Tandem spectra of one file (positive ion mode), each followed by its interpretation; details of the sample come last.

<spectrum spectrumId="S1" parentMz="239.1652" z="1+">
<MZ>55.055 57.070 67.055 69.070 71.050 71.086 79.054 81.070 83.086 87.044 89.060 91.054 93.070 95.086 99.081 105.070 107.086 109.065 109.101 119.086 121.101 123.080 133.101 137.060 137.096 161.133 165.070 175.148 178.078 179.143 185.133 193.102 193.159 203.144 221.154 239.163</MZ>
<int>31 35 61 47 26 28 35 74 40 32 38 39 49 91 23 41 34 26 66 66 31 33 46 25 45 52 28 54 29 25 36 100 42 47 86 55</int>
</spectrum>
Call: The ion is C14H23O3+. Confidence 1.00. It comes off at 240 s.
Peak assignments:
55.055 C4H7+
57.070 C4H9+
67.055 C5H7+
69.070 C5H9+
71.050 C4H7O+
71.086 C5H11+
79.054 C6H7+
81.070 C6H9+
83.086 C6H11+
87.044 C4H7O2+
91.054 C7H7+
93.070 C7H9+
95.086 C7H11+
99.081 C6H11O+
105.070 C8H9+
107.086 C8H11+
109.065 C7H9O+
109.101 C8H13+
119.086 C9H11+
121.101 C9H13+
123.080 C8H11O+
133.101 C10H13+
137.060 C8H9O2+
137.096 C9H13O+
161.133 C12H17+
175.148 C13H19+
179.143 C12H19O+
185.133 C14H17+
193.159 C13H21O+
203.144 C14H19O+
221.154 C14H21O2+
239.163 C14H23O3+ (precursor)

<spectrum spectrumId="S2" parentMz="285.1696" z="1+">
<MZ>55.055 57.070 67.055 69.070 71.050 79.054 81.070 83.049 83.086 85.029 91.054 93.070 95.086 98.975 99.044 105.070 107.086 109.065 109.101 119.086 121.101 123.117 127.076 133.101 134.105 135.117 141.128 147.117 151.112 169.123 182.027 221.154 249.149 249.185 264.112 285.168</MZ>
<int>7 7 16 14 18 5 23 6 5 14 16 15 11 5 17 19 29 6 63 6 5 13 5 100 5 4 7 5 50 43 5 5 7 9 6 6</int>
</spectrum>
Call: Best ion formula, uncertain: C15H25O5+. Confidence 0.59. It comes off at 240 s.
Peak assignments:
55.055 C4H7+
57.070 C4H9+
67.055 C5H7+
69.070 C5H9+
71.050 C4H7O+
79.054 C6H7+
81.070 C6H9+
83.049 C5H7O+
83.086 C6H11+
85.029 C4H5O2+
91.054 C7H7+
93.070 C7H9+
95.086 C7H11+
99.044 C5H7O2+
105.070 C8H9+
107.086 C8H11+
109.065 C7H9O+
109.101 C8H13+
119.086 C9H11+
121.101 C9H13+
123.117 C9H15+
127.076 C7H11O2+
133.101 C10H13+
135.117 C10H15+
141.128 C9H17O+
147.117 C11H15+
151.112 C10H15O+
169.123 C10H17O2+
221.154 C14H21O2+
249.149 C15H21O3+
285.168 C15H25O5+ (precursor)

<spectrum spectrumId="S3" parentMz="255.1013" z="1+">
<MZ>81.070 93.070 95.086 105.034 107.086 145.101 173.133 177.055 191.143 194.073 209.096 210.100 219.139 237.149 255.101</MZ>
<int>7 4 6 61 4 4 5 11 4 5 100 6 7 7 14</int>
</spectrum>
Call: [M+H]+ of C16H14O3, probably Ketoprofen, CC(C(=O)O)c1cccc(C(=O)c2ccccc2)c1. Class: Benzene and substituted derivatives. Confidence 0.72. It comes off at 240 s.
Peak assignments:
81.070 C6H9+
93.070 C7H9+
105.034 C7H5O+ benzoyl
107.086 C8H11+
177.055 C10H9O3+ (piece *C(=O)c1cccc(C(C)C(=O)O)c1)
209.096 C15H13O+
255.101 C16H15O3+ (precursor)
Possible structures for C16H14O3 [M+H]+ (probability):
Ketoprofen, CC(C(=O)O)c1cccc(C(=O)c2ccccc2)c1 (72%)
something else (28%)

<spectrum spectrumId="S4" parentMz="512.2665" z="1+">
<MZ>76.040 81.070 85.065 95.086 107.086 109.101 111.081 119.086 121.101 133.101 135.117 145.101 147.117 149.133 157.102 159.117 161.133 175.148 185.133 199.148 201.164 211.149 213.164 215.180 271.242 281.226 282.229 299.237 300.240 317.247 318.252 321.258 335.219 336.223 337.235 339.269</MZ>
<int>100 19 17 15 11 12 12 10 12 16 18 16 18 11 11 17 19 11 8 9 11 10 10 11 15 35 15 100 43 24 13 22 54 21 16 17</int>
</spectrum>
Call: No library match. Formula: undetermined. Fragments with one fitting formula: 161.133 C12H17+, 159.117 C12H15+, 157.102 C12H13+, 149.133 C11H17+, 147.117 C11H15+, 145.101 C11H13+, 135.117 C10H15+, 133.101 C10H13+, 121.101 C9H13+, 119.086 C9H11+, 111.081 C7H11O+, 109.101 C8H13+, 107.086 C8H11+, 95.086 C7H11+, 85.065 C5H9O+, 81.070 C6H9+, 76.040 C2H6NO2+. It comes off at 241 s.

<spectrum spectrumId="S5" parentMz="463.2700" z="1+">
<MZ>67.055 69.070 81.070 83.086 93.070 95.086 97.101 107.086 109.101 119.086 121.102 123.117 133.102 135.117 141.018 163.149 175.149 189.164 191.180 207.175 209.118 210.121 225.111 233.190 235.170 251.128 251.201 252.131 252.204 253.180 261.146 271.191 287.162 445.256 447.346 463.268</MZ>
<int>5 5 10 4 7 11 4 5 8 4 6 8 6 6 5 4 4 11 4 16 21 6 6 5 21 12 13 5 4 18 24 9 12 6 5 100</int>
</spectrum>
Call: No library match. Tentative formulas, best first: C27H35N4O3+, score 0.52. Top candidate: [M+H]+ of C27H34N4O3. Assuming C27H35N4O3+: assigned ions: 271.191 C16H23N4+, 253.180 C15H25O3+, 251.201 C16H27O2+, 235.170 C15H23O2+, 233.190 C16H25O+, 209.118 C12H17O3+, 207.175 C14H23O+, 191.180 C14H23+, 189.164 C14H21+, 175.149 C13H19+, 163.149 C12H19+, 135.117 C10H15+, 133.102 C10H13+, 123.117 C9H15+, 121.102 C9H13+, 119.086 C9H11+, 109.101 C8H13+, 107.086 C8H11+, 97.101 C7H13+, 95.086 C7H11+, 93.070 C7H9+, 83.086 C6H11+, 81.070 C6H9+, 69.070 C5H9+, 67.055 C5H7+. It comes off at 242 s.

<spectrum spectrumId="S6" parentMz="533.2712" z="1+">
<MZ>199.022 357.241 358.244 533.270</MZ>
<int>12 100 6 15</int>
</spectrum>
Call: Likely formula C27H42O9 ([M+Na]+, ion C27H42NaO9+). Class: Steroids and steroid derivatives. Confidence 0.88. It comes off at 243 s.
Peak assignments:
199.022 C6H8NaO6+
357.241 C21H34NaO3+
533.270 C27H42NaO9+ (precursor)
Possible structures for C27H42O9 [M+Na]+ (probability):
17alpha-hydroxypregnanolone glucuronide, CC(=O)C1(O)CCC2C3CCC4CC(OC5OC(C(=O)O)C(O)C(O)C5O)CCC4(C)C3CCC21C (8%)
CC12CCC(O)CC1CCC1C2CCC2(C)C(C(=O)COC3OC(C(=O)O)C(O)C(O)C3O)CCC12 (6%)
something else (86%)

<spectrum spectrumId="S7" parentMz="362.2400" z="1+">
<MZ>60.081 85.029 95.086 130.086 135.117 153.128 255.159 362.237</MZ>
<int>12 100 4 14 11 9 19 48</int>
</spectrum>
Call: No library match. Formula: undetermined. Fragments with one fitting formula: 153.128 C10H17O+, 135.117 C10H15+, 130.086 C6H12NO2+, 85.029 C4H5O2+, 60.081 C3H10N+. Commonly read as 85.029 (the acylcarnitine marker), though other structures fit. It comes off at 243 s.

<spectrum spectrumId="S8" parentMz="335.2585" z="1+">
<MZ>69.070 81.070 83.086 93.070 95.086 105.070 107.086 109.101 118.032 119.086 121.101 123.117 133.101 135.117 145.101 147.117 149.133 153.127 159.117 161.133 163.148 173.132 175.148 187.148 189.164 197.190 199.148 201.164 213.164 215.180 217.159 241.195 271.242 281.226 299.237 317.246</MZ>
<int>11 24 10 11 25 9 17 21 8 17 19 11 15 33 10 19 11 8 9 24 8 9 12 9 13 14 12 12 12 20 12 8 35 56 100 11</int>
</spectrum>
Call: [M+H]+ of C21H34O3; a weak lead is 11-Keto-pregnanediol, CC(O)C1CCC2C3CCC4CC(O)CCC4(C)C3C(=O)CC12C or something close to it. Class: Steroids and steroid derivatives. Confidence 0.62. It comes off at 243 s.
Peak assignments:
69.070 C5H9+
81.070 C6H9+
83.086 C6H11+
93.070 C7H9+
95.086 C7H11+
105.070 C8H9+
107.086 C8H11+
109.101 C8H13+
119.086 C9H11+
121.101 C9H13+
123.117 C9H15+
133.101 C10H13+
135.117 C10H15+
145.101 C11H13+
147.117 C11H15+
149.133 C11H17+
153.127 C10H17O+
159.117 C12H15+
161.133 C12H17+
163.148 C12H19+
173.132 C13H17+
175.148 C13H19+
187.148 C14H19+
189.164 C14H21+
197.190 C13H25O+
201.164 C15H21+
215.180 C16H23+
217.159 C15H21O+
241.195 C18H25+
271.242 C20H31+
281.226 C21H29+
299.237 C21H31O+
Possible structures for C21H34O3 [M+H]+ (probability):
11-Keto-pregnanediol, CC(O)C1CCC2C3CCC4CC(O)CCC4(C)C3C(=O)CC12C (10%)
something else (90%)

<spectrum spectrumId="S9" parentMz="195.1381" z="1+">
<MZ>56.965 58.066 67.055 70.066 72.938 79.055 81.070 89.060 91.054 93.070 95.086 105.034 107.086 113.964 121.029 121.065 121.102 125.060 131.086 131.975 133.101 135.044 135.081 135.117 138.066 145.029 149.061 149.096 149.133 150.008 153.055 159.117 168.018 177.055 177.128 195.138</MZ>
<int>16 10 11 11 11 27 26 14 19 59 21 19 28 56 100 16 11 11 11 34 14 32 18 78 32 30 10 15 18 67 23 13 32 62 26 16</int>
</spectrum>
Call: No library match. Formula: undetermined. Precursor loses H2O to 177.128, CH2O2 to 149.133, C2H6O to 149.096, C2H4O2 to 135.117. Fragments with one fitting formula: 149.133 C11H17+, 149.096 C10H13O+, 138.066 C6H8N3O+, 135.117 C10H15+, 135.081 C9H11O+, 133.101 C10H13+, 125.060 C7H9O2+, 121.102 C9H13+, 121.065 C8H9O+, 107.086 C8H11+, 95.086 C7H11+, 93.070 C7H9+, 91.054 C7H7+, 89.060 C4H9O2+, 81.070 C6H9+, 79.055 C6H7+, 67.055 C5H7+, 58.066 C3H8N+. Commonly read as 91.054 (benzyl or tropylium), though other structures fit. It comes off at 245 s.

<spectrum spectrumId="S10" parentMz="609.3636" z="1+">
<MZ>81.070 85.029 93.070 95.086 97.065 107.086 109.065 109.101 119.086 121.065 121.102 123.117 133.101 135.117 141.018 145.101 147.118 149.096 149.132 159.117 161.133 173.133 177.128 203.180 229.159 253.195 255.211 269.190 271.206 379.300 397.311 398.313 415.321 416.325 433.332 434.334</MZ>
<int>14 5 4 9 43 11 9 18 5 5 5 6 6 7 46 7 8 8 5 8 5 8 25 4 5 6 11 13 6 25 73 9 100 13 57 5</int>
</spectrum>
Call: Likely formula C33H52O10 ([M+H]+, ion C33H53O10+). Class: Steroids and steroid derivatives. Confidence 0.88. It comes off at 245 s.
Peak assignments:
81.070 C6H9+
85.029 C4H5O2+
93.070 C7H9+
95.086 C7H11+
97.065 C6H9O+
107.086 C8H11+
109.065 C7H9O+
109.101 C8H13+
119.086 C9H11+
121.065 C8H9O+
121.102 C9H13+
123.117 C9H15+
133.101 C10H13+
135.117 C10H15+
141.018 C6H5O4+
145.101 C11H13+
147.118 C11H15+
149.096 C10H13O+
149.132 C11H17+
159.117 C12H15+
161.133 C12H17+
173.133 C13H17+
177.128 C12H17O+
203.180 C15H23+
229.159 C16H21O+
253.195 C19H25+
255.211 C19H27+
269.190 C19H25O+
271.206 C19H27O+
379.300 C27H39O+
397.311 C27H41O2+
415.321 C27H43O3+
433.332 C27H45O4+

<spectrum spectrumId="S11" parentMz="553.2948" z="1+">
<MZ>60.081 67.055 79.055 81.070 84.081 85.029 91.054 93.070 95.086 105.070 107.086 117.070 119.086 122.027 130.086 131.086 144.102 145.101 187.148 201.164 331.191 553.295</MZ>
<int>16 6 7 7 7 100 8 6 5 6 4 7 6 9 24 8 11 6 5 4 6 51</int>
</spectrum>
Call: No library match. Tentative formulas, best first: C28H45N2O7S+, score 0.21. Fragments with one fitting formula: 145.101 C11H13+, 144.102 C7H14NO2+, 131.086 C10H11+, 130.086 C6H12NO2+, 119.086 C9H11+, 117.070 C9H9+, 105.070 C8H9+, 93.070 C7H9+, 91.054 C7H7+, 85.029 C4H5O2+, 84.081 C5H10N+, 81.070 C6H9+, 79.055 C6H7+, 67.055 C5H7+, 60.081 C3H10N+. Commonly read as 85.029 (the acylcarnitine marker), though other structures fit. It comes off at 246 s.

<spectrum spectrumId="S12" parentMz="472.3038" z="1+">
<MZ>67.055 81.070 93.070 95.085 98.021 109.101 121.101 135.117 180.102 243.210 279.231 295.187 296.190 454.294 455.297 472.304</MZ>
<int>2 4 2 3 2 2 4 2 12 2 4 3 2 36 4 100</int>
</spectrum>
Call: Likely formula C26H43NO5 ([M+Na]+, ion C26H43NNaO5+). Confidence 0.78. It comes off at 246 s.
Peak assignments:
67.055 C5H7+
81.070 C6H9+
93.070 C7H9+
95.085 C7H11+
98.021 C2H5NNaO2+
109.101 C8H13+
121.101 C9H13+
135.117 C10H15+
180.102 C10H14NO2+
243.210 C18H27+
295.187 C15H28NaO4+
454.294 C26H41NNaO4+
472.304 C26H43NNaO5+ (precursor)

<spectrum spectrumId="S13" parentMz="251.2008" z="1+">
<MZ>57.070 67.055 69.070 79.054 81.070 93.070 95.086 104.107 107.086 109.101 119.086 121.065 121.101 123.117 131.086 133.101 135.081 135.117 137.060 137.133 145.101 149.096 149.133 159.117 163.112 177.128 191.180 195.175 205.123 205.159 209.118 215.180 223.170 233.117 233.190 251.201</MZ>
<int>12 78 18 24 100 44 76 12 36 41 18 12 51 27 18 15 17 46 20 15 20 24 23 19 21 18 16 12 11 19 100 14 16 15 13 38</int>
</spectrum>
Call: The ion is C16H27O2+. Confidence 1.00. It comes off at 248 s.
Peak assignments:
57.070 C4H9+
67.055 C5H7+
69.070 C5H9+
79.054 C6H7+
81.070 C6H9+
93.070 C7H9+
95.086 C7H11+
107.086 C8H11+
109.101 C8H13+
119.086 C9H11+
121.065 C8H9O+
121.101 C9H13+
123.117 C9H15+
131.086 C10H11+
133.101 C10H13+
135.081 C9H11O+
135.117 C10H15+
137.060 C8H9O2+
137.133 C10H17+
149.096 C10H13O+
149.133 C11H17+
163.112 C11H15O+
177.128 C12H17O+
191.180 C14H23+
195.175 C13H23O+
205.159 C14H21O+
215.180 C16H23+
223.170 C14H23O2+
233.190 C16H25O+
251.201 C16H27O2+ (precursor)

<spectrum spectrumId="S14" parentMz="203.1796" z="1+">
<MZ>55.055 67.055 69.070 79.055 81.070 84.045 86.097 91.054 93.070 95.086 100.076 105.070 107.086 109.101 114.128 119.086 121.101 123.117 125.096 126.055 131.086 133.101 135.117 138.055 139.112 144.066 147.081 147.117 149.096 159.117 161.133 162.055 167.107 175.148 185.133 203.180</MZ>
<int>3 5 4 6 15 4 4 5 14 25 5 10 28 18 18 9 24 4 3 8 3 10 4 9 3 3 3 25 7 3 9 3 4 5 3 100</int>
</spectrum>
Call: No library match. Formula: undetermined. Precursor loses C2H4 to 175.148, C3H6 to 161.133, C4H8 to 147.117, C5H8 to 135.117. Fragments with one fitting formula: 161.133 C12H17+, 159.117 C12H15+, 147.117 C11H15+, 135.117 C10H15+, 133.101 C10H13+, 131.086 C10H11+, 123.117 C9H15+, 121.101 C9H13+, 119.086 C9H11+, 109.101 C8H13+, 107.086 C8H11+, 105.070 C8H9+, 95.086 C7H11+, 93.070 C7H9+, 91.054 C7H7+, 81.070 C6H9+, 79.055 C6H7+, 69.070 C5H9+, 67.055 C5H7+, 55.055 C4H7+. Commonly read as 91.054 (benzyl or tropylium), though other structures fit. It comes off at 248 s.

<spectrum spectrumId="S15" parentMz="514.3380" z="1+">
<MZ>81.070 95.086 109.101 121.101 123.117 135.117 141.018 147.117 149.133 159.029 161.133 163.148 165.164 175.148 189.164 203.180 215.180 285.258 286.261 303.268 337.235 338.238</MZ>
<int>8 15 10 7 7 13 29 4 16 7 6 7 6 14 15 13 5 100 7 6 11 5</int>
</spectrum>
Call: [M+NH4]+ of C27H44O8; a weak lead is Pregnanediol glucuronide, CC(O)C1CCC2C3CCC4CC(OC5OC(C(=O)O)C(O)C(O)C5O)CCC4(C)C3CCC12C or something close to it. Class: Steroids and steroid derivatives. Confidence 0.58. It comes off at 248 s.
Peak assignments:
81.070 C6H9+
95.086 C7H11+
109.101 C8H13+
121.101 C9H13+
123.117 C9H15+
135.117 C10H15+
141.018 C6H5O4+
147.117 C11H15+
149.133 C11H17+
159.029 C6H7O5+
161.133 C12H17+
163.148 C12H19+
165.164 C12H21+
175.148 C13H19+
189.164 C14H21+
203.180 C15H23+
215.180 C16H23+
285.258 C21H33+
303.268 C21H35O+
Possible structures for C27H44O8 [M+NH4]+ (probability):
Pregnanediol glucuronide, CC(O)C1CCC2C3CCC4CC(OC5OC(C(=O)O)C(O)C(O)C5O)CCC4(C)C3CCC12C (58%)
CC(O)C1CCC2C3CCC4CC(OC5C(O)OC(C(=O)O)C(O)C5O)CCC4(C)C3CCC12C (4%)
CC1CC2CC(OC3OC(C(=O)O)C(O)C(O)C3O)CCC2(C)C2CCC3(C)C(CCC3(C)O)C12 (3%)
CC(OC1OC(C(=O)O)C(O)C(O)C1O)C1CCC2C3CCC4CC(O)CCC4(C)C3CCC12C (in silico) (3%)
something else (32%)

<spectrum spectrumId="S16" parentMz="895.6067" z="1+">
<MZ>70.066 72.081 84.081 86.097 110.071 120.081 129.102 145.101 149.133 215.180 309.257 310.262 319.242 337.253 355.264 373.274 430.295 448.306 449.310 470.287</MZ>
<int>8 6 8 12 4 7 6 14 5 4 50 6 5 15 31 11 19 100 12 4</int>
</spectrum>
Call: Best ion formula, uncertain: C52H83N2O10+. Confidence 0.89. It comes off at 250 s.
Peak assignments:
70.066 C4H8N+
72.081 C4H10N+
84.081 C5H10N+
86.097 C5H12N+
120.081 C8H10N+
129.102 C6H13N2O+
145.101 C11H13+
149.133 C11H17+
215.180 C16H23+
309.257 C23H33+
319.242 C24H31+
337.253 C24H33O+
355.264 C24H35O2+
373.274 C24H37O3+
430.295 C26H40NO4+
448.306 C26H42NO5+

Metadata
Source: Homo sapiens
MS platform: Q Exactive
This injection: method: C18 positive ESI, Q Exactive; material: urine; clinical group: healthy; extract: methanol
Study: Amerindians UrbanizationGradient
Repository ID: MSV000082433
